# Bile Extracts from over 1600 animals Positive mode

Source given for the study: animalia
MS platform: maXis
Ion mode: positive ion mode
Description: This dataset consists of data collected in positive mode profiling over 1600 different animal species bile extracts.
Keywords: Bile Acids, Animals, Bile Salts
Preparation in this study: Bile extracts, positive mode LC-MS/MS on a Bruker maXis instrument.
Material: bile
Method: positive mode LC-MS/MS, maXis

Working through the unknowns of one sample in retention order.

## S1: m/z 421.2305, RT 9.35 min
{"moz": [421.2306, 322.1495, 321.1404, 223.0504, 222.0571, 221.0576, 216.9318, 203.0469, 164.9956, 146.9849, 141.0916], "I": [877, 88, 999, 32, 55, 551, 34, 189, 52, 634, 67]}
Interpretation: Likely formula C18H39O7P ([M+Na]+, ion C18H39NaO7P+).

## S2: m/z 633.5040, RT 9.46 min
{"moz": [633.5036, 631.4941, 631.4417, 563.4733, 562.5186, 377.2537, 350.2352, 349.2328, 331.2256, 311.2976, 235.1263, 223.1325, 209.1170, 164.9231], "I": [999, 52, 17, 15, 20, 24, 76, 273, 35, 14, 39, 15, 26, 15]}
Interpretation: Formula candidates: C34H69N2O8+ 0.09.

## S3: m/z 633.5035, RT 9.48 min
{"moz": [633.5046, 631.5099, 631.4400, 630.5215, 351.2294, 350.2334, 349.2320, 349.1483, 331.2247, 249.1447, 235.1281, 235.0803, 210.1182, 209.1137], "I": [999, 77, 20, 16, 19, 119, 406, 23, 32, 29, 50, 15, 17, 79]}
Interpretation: Formula candidates: C34H69N2O8+ 0.41.

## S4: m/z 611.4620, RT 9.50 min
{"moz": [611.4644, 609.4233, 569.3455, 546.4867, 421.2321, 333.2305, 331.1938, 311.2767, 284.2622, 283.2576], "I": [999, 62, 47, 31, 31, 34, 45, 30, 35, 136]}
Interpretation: Best ion formula, uncertain: C39H63O5+. This scan alone may not settle the call.

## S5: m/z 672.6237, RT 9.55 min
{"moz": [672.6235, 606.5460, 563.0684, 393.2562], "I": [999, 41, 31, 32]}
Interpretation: Composition C42H83NNaO3+; not identified further. This ion alone may not settle the call.

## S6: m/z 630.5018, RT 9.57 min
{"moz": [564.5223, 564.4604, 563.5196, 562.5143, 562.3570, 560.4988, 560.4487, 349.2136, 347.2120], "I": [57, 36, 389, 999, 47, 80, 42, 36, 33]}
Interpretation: Likely inorganic or metal-containing ion. Estimated probability 0.80.

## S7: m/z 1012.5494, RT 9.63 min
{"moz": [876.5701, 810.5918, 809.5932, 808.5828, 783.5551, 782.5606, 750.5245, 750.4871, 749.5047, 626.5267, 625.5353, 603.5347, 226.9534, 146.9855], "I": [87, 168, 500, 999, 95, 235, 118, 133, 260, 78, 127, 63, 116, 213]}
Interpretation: Best ion formula, uncertain: C53H84NNaO14P+.

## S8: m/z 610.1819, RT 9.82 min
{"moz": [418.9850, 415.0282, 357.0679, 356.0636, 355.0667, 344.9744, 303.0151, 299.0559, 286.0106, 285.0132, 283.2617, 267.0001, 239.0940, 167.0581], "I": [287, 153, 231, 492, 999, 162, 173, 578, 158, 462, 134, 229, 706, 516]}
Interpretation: Likely siloxane background ion. This scan alone may not settle the call. Estimated probability 0.92.

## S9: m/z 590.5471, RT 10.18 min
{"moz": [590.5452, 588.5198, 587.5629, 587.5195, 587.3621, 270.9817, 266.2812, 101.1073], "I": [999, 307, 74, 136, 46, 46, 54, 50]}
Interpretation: Likely inorganic or metal-containing ion. This scan alone may not settle the call. Estimated probability 0.78.

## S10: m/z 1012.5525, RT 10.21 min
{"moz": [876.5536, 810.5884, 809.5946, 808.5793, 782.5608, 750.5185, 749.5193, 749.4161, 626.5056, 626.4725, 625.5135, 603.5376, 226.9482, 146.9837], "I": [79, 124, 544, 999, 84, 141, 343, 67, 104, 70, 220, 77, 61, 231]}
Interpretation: Likely formula C53H84NO14P ([M+Na]+, ion C53H84NNaO14P+). This scan alone may not settle the call. Estimated probability 0.78.
Structure candidates for C53H84NO14P [M+Na]+, most likely first: Ridaforolimus, COC1CC2CCC(C)C(O)(O2)C(=O)C(=O)N2CCCCC2C(=O)OC(C(C)CC2CCC(OP(C)(C)=O)C(OC)C2)CC(=O)C(C)C=C(C)C(O)C(OC)C(=O)C(C)CC(C)C=CC=CC=C1C: 34% | COC1CC2CCC(C)C(O)(O2)C(=O)C(=O)N2CCCCC2C(=O)OC(C(C)CC2CCC(OP(C)(C)=O)C(OC)C2)CC(=O)C(C)=CC(C)C(O)C(OC)C(=O)C(C)CC(C)C=CC=CC=C1C: 5% | COC1CC2CCC(C)C(O)(O2)C(=O)C(=O)N2CCCCC2C(=O)OC(CCCC2CCC(OP(C)(C)=O)C(OC)C2)CC(=O)C(C)C=C(C)C(O)C(OC)C(=O)C(C)CC(C)C=CC=CC=C1C: 4% | COC1CC2CCC(C)C(O)(O2)C(=O)C(=O)N2CCCCC2C(=O)OC(C(C)CCOC2CCC(OP(C)(C)=O)CC2)CC(=O)C(C)C=C(C)C(O)C(OC)C(=O)C(C)CC(C)C=CC=CC=C1C: 4% | not listed: 53%

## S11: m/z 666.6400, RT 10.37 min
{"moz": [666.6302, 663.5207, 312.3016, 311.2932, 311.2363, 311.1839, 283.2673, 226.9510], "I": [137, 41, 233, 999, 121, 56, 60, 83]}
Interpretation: Best ion formula, uncertain: C42H84NO4+. Estimated probability 0.64.
Structure candidates for C42H84NO4 [M]+, most likely first: dimethylbis[2-(octadecanoyloxy)ethyl]azanium, CCCCCCCCCCCCCCCCCC(=O)OCC[N+](C)(C)CCOC(=O)CCCCCCCCCCCCCCCCC: 30% | not listed: 70%
Assigned peaks: m/z 283.2673 C18H35O2+ | m/z 311.2932 C20H39O2+

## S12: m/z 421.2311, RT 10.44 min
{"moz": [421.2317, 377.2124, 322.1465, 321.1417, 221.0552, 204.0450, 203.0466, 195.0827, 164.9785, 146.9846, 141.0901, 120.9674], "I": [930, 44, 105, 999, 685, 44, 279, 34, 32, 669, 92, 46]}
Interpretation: Likely formula C18H39O7P ([M+Na]+, ion C18H39NaO7P+).

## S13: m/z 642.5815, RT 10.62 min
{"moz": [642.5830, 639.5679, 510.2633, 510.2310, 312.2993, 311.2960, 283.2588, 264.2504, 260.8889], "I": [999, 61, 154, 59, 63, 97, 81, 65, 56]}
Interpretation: Best ion formula, uncertain: C42H76NO3+. This scan alone may not settle the call.

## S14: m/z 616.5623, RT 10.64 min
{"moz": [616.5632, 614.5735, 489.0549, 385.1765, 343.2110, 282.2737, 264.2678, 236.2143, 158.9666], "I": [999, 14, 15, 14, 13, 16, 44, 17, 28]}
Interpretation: Best ion formula, uncertain: C40H74NO3+. This scan alone may not settle the call.

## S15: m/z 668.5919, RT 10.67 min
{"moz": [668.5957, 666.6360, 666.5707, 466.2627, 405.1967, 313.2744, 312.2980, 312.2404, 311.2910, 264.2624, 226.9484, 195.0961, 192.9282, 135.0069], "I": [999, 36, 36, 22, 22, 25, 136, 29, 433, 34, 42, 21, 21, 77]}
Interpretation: Best ion formula, uncertain: C44H78NO3+. This scan alone may not settle the call.

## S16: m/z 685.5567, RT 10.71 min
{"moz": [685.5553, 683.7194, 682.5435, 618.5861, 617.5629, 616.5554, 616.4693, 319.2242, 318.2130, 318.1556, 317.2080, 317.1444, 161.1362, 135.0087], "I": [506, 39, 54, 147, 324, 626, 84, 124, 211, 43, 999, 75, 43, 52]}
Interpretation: Likely formula C45H74O3 ([M+Na]+, ion C45H74NaO3+). This scan alone may not settle the call. Estimated probability 0.72.
Assigned peaks: m/z 317.2080 C18H30NaO3+ | m/z 319.2242 C18H32NaO3+ | m/z 685.5553 precursor

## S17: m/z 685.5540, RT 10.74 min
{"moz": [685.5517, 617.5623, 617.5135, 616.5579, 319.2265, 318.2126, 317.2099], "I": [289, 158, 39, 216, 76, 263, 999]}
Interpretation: Likely formula C45H74O3 ([M+Na]+, ion C45H74NaO3+). This scan alone may not settle the call. Estimated probability 0.74.

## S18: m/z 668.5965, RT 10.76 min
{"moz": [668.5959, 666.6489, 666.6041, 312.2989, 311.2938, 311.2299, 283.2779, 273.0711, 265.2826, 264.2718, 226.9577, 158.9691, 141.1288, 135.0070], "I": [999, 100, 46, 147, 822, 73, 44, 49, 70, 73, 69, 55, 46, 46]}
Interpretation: Best ion formula, uncertain: C44H78NO3+. This scan alone may not settle the call. Estimated probability 0.71.
Assigned peaks: m/z 141.1288 C9H17O+ | m/z 264.2718 C18H34N+ | m/z 311.2938 C20H39O2+ | m/z 668.5959 precursor

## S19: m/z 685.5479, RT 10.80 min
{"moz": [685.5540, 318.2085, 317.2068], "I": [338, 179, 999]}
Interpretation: Likely formula C45H74O3 ([M+Na]+, ion C45H74NaO3+). Estimated probability 0.82.
Assigned peaks: m/z 317.2068 C18H30NaO3+ | m/z 685.5540 precursor

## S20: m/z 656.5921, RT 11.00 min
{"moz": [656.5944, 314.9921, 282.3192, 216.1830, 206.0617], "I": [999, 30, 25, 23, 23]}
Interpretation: Best ion formula, uncertain: C41H79NNaO3+. This ion alone may not settle the call.

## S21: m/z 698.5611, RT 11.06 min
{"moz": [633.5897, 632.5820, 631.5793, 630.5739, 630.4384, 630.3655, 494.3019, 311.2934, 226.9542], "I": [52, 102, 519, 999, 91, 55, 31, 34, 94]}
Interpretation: Likely inorganic or metal-containing ion. Estimated probability 0.80.

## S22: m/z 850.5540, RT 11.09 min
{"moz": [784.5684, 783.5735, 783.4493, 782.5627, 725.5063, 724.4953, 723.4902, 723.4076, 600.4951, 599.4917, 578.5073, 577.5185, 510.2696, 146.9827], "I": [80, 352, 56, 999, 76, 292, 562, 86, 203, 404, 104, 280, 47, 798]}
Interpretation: Best ion formula, uncertain: C45H82NNaO10P+. This ion alone may not settle the call. Estimated probability 0.77.
Assigned peaks: m/z 146.9827 C2H5NaO4P+

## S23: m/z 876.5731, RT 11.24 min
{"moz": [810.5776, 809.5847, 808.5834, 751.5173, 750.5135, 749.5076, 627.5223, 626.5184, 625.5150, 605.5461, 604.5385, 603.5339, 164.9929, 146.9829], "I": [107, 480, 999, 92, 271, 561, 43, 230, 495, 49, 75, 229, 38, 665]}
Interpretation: Best ion formula, uncertain: C47H84NNaO10P+. This ion alone may not settle the call. Estimated probability 0.56.
Assigned peaks: m/z 146.9829 C2H5NaO4P+

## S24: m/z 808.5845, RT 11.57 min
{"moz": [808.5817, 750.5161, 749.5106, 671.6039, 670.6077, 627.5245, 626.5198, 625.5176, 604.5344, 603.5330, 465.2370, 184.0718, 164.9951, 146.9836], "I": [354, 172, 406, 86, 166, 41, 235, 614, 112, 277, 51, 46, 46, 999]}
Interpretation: Composition C44H84NNaO8P+; not identified further. Estimated probability 0.95.
Assigned peaks: m/z 465.2370 C23H39NaO6P+ | m/z 671.6039 C42H80NaO4+ | m/z 749.5106 C41H75NaO8P+ | m/z 808.5817 precursor

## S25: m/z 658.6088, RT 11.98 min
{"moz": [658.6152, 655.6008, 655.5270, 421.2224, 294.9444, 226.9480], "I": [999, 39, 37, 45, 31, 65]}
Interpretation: Composition C41H81NNaO3+; not identified further. This ion alone may not settle the call.

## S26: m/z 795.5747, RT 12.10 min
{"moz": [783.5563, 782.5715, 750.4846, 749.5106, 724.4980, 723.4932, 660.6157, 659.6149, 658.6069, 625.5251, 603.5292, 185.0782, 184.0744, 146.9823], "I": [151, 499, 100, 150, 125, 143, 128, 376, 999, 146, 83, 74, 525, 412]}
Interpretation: Best ion formula, uncertain: C45H81NO8P+.
